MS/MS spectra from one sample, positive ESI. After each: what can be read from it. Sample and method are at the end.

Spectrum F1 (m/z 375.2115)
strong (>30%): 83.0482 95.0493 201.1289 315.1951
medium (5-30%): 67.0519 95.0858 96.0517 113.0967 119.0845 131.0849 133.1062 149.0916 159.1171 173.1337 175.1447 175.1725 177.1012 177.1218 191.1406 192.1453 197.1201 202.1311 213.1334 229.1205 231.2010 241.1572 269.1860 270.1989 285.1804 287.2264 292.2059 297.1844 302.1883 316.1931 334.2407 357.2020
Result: Fragment formulas: 201.1289 C14H17O+, 95.0493 C6H7O+. Best ion formula, uncertain: C22H31O5+. Confidence 0.80. Observed at 13.2 min.

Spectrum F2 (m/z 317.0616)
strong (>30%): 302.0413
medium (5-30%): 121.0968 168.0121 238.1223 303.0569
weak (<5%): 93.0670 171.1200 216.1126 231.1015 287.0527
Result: Best ion formula, uncertain: C16H13O7+. A better scan would help confirm this. Confidence 0.59. Observed at 8.3 min.

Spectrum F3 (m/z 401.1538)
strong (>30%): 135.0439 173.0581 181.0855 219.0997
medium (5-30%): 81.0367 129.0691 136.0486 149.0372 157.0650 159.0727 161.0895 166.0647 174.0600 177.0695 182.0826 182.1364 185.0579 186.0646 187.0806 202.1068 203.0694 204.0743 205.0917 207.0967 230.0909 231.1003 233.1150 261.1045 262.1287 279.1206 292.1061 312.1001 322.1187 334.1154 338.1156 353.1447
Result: Probably not a sample metabolite as such: calcium adduct ion, CaC17H29O8+. Confidence 0.52. Observed at 13.1 min.

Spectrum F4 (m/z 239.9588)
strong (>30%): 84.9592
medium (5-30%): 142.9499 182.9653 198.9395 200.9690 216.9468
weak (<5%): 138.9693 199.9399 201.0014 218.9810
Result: Likely inorganic or metal-containing ion. Confidence 0.80. Observed at 0.7 min.

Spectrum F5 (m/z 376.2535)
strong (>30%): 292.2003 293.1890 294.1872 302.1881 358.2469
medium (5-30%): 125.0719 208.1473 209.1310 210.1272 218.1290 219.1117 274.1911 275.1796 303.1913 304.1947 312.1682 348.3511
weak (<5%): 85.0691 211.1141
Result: Fragment formulas: 302.1881 C17H24N3O2+, 292.2003 C16H26N3O2+. Best ion formula, uncertain: C21H34N3O3+. Confidence 0.63. Observed at 12.9 min.
Possible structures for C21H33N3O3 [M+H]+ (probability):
- CC(C)(C)C(=O)Nc1cc(NC(=O)C(C)(C)C)cc(NC(=O)C(C)(C)C)c1 (43%)
- CC(C)CC(=O)Nc1cc(NC(=O)C(C)(C)C)cc(NC(=O)C(C)(C)C)c1 (4%)
- something else (53%)

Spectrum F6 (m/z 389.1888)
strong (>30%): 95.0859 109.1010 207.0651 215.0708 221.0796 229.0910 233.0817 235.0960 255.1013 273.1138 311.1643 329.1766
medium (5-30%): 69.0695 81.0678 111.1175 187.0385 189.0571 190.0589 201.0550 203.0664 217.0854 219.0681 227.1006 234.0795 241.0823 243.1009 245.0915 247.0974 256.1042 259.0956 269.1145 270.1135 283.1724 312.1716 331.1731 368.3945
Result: Likely metal adduct ion. Confidence 0.50. Observed at 12.3 min.

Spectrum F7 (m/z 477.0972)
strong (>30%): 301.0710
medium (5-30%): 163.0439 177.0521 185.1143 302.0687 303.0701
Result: Likely formula C22H20O12 ([M+H]+, ion C22H21O12+). A better scan would help confirm this. Confidence 0.75. Observed at 6.8 min.

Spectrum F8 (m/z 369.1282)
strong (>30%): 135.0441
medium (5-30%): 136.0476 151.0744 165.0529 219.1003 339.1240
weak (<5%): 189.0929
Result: Fragment formulas: 339.1240 C20H19O5+, 165.0529 C9H9O3+, 151.0744 C9H11O2+, 135.0441 C8H7O2+. Likely formula C21H20O6 ([M+H]+, ion C21H21O6+). Confidence 0.74. Observed at 10.3 min.
Possible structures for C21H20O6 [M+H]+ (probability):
- Kaerophyllin, COc1ccc(C=C2C(=O)OCC2Cc2ccc3c(c2)OCO3)cc1OC (14%)
- something else (86%)

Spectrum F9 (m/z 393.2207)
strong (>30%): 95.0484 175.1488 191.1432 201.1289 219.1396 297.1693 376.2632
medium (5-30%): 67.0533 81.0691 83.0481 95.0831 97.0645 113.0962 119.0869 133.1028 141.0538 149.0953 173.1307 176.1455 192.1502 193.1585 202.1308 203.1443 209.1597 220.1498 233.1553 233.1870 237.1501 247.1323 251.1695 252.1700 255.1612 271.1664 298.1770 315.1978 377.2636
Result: Best ion formula, uncertain: C29H29O+. Possibly formed in the source. Some main peaks are unassigned, so the spectrum may be mixed. Observed at 13.2 min.

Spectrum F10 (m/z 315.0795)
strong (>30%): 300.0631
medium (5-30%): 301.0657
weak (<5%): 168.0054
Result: Likely metal adduct ion. Confidence 0.62. Observed at 12.1 min.

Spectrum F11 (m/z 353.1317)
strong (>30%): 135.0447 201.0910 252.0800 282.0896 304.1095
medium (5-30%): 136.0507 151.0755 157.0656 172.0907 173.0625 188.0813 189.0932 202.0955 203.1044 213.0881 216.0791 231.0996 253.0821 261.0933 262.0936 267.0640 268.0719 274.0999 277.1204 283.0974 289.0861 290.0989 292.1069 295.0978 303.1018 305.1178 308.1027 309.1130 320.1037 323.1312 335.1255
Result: Probably not a sample metabolite as such: calcium adduct ion, CaC13H29O6S+. Confidence 0.60. Observed at 13.0 min.

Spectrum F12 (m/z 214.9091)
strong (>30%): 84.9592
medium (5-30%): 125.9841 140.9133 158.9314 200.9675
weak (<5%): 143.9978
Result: Likely inorganic or metal-containing ion. Confidence 0.80. Observed at 0.7 min.

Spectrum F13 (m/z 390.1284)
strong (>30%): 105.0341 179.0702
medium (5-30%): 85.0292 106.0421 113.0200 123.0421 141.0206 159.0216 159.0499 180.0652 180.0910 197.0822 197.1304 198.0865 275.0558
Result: Likely metal adduct ion. Confidence 0.56. Observed at 4.6 min.

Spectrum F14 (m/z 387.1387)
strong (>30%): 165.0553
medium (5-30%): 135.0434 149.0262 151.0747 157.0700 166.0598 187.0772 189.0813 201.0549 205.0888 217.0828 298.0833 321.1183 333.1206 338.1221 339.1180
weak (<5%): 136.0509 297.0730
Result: Best ion formula, uncertain: C21H23O7+. This ion alone may not settle the call. Confidence 0.51. Observed at 10.3 min.

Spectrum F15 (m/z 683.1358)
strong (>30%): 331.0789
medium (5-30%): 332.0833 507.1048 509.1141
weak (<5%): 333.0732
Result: Best ion formula, uncertain: C29H31O19+. A better scan would help confirm this. Confidence 0.57. Observed at 5.2 min.

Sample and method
Sample origin: Eremophila subteretifolia
Instrument: micrOTOF-Q II
Phylogenetic clade: h14
Setting: southwestern temperate
Material: leaf extract
Title: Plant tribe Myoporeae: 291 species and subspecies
